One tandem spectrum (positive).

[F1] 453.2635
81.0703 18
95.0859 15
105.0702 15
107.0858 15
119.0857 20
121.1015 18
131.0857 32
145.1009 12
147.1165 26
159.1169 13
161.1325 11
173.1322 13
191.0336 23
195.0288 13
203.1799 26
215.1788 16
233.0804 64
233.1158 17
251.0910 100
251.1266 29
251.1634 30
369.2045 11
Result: Fragments: 251.0910 C13H15O5+, 233.0804 C13H13O4+. Tentative composition C28H37O5+. (p = 0.81). Eluted at 505 s.

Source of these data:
MS platform: Q Exactive Plus
Sample metadata: method: C18 reverse phase, positive mode, Q Exactive Plus; setting: city: Ladera Ranch; material: backyard soil; extract: methanol/dichloromethane/ethyl acetate/acetonitrile 1:1:1:1; state: CA
Title: Universtiy of Oklahoma USA soils 2019
Tags: soil, citizen science
